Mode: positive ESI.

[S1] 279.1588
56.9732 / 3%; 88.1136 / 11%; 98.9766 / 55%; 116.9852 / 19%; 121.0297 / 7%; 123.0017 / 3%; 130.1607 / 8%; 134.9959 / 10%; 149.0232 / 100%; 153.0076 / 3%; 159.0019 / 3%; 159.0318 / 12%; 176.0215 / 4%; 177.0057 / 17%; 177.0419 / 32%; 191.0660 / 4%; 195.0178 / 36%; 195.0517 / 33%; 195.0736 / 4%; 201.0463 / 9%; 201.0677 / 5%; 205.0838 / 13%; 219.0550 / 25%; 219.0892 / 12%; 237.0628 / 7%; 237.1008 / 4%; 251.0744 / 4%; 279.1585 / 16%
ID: Likely formula C16H22O4 ([M+H]+, ion C16H23O4+). Much of the strong signal is not assigned to this ion. Eluted at 9.9 min.

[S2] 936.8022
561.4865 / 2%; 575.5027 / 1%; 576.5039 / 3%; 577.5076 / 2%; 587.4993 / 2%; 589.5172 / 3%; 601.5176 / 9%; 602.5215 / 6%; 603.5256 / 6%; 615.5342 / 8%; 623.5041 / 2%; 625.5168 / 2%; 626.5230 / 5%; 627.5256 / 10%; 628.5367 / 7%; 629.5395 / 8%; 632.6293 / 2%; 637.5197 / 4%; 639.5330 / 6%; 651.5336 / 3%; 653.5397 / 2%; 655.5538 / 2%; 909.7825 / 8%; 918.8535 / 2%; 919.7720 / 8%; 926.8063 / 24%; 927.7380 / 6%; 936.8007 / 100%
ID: The ion is C60H106NO6+. Eluted at 10.3 min.
Peak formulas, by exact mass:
- m/z 561.4865 C36H65O4+
- m/z 575.5027 C37H67O4+
- m/z 589.5172 C38H69O4+
- m/z 601.5176 C39H69O4+
- m/z 603.5256 C38H69NO4+•
- m/z 615.5342 C40H71O4+
- m/z 623.5041 C41H67O4+
- m/z 625.5168 C41H69O4+
- m/z 627.5256 C40H69NO4+•
- m/z 629.5395 C40H71NO4+•
- m/z 637.5197 C42H69O4+
- m/z 639.5330 C42H71O4+
- m/z 651.5336 C43H71O4+
- m/z 909.7825 C58H103NO6+•
- m/z 919.7720 C60H103O6+ (NH3 lost)
- m/z 936.8007 C60H106NO6+ precursor

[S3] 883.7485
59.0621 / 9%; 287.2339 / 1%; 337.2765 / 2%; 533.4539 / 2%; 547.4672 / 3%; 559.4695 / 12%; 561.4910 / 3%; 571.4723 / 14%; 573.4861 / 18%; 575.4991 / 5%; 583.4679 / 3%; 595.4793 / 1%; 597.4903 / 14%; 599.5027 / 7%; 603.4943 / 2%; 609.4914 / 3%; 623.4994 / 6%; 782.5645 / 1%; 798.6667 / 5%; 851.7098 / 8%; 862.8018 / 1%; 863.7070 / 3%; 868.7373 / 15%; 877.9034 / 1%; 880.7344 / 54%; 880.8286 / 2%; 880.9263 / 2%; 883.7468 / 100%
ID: Tentative composition C55H99N2O6+. This ion alone may not settle the call. Eluted at 9.9 min.

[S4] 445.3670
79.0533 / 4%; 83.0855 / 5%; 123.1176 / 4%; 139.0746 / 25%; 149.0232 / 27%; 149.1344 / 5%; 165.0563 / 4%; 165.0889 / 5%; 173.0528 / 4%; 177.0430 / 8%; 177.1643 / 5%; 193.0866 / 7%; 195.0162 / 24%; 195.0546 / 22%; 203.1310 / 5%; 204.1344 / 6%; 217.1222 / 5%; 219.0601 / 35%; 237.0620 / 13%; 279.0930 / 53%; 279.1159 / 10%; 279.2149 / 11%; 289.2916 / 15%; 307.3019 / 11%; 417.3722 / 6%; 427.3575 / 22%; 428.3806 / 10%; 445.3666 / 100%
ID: Likely formula C29H48O3 ([M+H]+, ion C29H49O3+). Eluted at 9.9 min.

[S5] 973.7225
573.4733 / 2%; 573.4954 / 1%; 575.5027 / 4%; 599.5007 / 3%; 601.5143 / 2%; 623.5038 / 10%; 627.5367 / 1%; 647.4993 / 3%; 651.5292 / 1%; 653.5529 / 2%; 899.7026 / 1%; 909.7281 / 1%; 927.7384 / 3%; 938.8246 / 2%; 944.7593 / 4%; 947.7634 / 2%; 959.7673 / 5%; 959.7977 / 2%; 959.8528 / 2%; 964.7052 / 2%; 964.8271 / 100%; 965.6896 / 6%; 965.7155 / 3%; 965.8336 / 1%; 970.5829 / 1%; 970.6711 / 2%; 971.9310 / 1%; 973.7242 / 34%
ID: Tentative composition C63H98NaO6+. This scan alone may not settle the call. Eluted at 10.0 min.

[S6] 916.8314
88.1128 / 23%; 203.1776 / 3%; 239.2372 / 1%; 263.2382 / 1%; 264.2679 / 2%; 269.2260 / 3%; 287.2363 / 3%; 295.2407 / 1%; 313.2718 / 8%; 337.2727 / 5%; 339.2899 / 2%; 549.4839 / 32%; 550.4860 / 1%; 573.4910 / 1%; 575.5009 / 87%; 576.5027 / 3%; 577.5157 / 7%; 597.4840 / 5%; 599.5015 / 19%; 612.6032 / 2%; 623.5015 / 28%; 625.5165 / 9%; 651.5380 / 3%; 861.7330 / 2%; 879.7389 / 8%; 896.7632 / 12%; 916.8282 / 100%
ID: Tentative composition C58H110NO6+. Eluted at 10.3 min.
Peak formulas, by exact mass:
- m/z 337.2727 C21H37O3+
- m/z 575.5009 C37H67O4+
- m/z 577.5157 C37H69O4+
- m/z 916.8282 C58H110NO6+ precursor

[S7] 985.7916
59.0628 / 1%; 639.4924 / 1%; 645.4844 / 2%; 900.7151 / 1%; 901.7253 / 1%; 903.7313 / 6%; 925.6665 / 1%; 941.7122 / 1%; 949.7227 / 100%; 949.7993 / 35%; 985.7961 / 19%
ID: Tentative composition C63H105N2O6+. This ion alone may not settle the call. Much of the strong signal is not assigned to this ion. Eluted at 10.1 min.

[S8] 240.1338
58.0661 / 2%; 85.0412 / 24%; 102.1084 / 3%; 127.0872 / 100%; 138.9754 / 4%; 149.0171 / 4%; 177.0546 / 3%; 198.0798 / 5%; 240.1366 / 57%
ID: Small ions: 127.0872 C6H11N2O+. Candidate ion formulas, none certain: C11H18N3O3+ (43% of fragment height). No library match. Eluted at 9.9 min.

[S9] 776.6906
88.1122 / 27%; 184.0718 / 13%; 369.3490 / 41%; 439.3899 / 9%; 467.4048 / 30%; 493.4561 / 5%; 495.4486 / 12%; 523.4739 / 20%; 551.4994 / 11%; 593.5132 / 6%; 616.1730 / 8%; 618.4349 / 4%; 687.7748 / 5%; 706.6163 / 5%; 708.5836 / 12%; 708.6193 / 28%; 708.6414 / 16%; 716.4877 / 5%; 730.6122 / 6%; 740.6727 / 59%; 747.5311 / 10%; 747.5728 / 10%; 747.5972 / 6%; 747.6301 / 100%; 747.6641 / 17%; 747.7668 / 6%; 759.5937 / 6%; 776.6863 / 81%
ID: Mass differences fit 2 H2O to 740.6727. Small ions: 88.1122 C5H14N+. Formula: undetermined. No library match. Eluted at 9.9 min.

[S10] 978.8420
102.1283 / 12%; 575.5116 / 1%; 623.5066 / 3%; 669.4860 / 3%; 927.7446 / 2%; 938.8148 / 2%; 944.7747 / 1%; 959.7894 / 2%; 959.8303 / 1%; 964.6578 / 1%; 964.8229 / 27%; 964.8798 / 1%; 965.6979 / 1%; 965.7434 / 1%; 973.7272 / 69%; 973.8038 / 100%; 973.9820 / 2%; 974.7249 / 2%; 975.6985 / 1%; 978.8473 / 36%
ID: The ion is C63H112NO6+. This scan alone may not settle the call. Much of the strong signal is not assigned to this ion. Eluted at 10.0 min.

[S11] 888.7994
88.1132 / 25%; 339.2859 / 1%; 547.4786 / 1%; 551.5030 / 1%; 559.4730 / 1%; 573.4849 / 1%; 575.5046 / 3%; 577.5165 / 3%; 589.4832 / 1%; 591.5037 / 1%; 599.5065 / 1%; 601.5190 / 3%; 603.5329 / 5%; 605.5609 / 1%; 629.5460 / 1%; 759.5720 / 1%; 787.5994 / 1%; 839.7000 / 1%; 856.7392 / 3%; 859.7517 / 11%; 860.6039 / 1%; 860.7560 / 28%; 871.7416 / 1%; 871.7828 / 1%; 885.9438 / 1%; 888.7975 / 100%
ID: Tentative composition C56H106NO6+. Eluted at 10.0 min.

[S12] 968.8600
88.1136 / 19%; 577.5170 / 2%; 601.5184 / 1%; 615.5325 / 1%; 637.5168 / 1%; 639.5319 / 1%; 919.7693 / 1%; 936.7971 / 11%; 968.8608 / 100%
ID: Tentative composition C62H114NO6+. Eluted at 10.4 min.

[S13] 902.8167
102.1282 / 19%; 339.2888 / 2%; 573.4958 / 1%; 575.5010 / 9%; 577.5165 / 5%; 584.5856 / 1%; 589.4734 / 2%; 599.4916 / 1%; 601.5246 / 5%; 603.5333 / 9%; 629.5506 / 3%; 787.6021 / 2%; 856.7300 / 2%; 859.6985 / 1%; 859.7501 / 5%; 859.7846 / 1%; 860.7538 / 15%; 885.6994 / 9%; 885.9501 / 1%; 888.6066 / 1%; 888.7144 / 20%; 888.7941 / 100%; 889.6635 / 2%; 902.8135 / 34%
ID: The ion is C57H108NO6+. Eluted at 10.0 min.

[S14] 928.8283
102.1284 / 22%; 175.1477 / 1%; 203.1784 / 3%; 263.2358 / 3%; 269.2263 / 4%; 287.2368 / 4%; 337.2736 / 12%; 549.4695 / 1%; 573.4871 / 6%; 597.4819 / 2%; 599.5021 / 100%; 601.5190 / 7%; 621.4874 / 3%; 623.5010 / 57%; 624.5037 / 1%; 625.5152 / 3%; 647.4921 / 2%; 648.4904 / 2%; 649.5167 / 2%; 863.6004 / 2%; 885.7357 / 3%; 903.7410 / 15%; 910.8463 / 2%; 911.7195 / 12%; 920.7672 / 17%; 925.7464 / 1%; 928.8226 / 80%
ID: Tentative composition C59H110NO6+. Eluted at 10.0 min.
Peak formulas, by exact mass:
- m/z 337.2736 C21H37O3+
- m/z 573.4871 C37H65O4+
- m/z 599.5021 C39H67O4+
- m/z 601.5190 C39H69O4+
- m/z 928.8226 C59H110NO6+ precursor

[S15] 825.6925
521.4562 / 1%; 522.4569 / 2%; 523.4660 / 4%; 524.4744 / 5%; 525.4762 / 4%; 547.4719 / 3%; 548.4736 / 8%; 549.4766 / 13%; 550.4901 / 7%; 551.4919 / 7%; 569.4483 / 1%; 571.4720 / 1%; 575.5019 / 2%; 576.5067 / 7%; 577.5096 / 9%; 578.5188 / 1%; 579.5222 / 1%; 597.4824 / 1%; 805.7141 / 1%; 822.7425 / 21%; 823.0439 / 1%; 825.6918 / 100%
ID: Tentative composition C51H94NaO6+. Eluted at 10.2 min.

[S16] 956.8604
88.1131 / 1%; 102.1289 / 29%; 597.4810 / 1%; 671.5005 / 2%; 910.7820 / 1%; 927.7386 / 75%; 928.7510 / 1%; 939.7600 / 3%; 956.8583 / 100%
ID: Tentative composition C61H114NO6+. This scan alone may not settle the call. Eluted at 10.3 min.

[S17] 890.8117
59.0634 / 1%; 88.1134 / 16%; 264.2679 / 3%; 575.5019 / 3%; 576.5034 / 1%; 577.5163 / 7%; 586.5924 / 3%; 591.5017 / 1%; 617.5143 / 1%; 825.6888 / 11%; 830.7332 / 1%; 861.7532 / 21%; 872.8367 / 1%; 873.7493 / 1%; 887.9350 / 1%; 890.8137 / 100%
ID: Tentative composition C56H108NO6+. Eluted at 10.2 min.

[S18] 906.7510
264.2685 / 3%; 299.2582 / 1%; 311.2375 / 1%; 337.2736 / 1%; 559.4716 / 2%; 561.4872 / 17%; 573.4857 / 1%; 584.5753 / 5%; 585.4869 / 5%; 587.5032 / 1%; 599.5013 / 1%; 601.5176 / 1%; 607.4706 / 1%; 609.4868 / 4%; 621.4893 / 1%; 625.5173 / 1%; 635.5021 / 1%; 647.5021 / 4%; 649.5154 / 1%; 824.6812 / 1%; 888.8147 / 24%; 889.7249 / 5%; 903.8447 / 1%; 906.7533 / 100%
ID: The ion is C58H100NO6+. Class: Glycerolipids. Eluted at 10.0 min.
Peak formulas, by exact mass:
- m/z 264.2685 C18H34N+
- m/z 311.2375 C22H31O+
- m/z 559.4716 C36H63O4+
- m/z 561.4872 C36H65O4+
- m/z 584.5753 C40H74NO+
- m/z 585.4869 C38H65O4+
- m/z 599.5013 C39H67O4+
- m/z 609.4868 C40H65O4+
- m/z 647.5021 C43H67O4+
- m/z 824.6812 C52H90NO6+ (C6H10 lost)
- m/z 889.7249 C58H97O6+ (NH3 lost)
- m/z 906.7533 C58H100NO6+ precursor

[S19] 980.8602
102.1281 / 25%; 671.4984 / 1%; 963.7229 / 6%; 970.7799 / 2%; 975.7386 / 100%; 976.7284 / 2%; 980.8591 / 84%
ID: Tentative composition C63H114NO6+. Eluted at 10.1 min.

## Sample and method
Sample origin: Mus musculus
Material: plasma
Time: 10 months
Treatment: maternal control diet, no BPA
Title: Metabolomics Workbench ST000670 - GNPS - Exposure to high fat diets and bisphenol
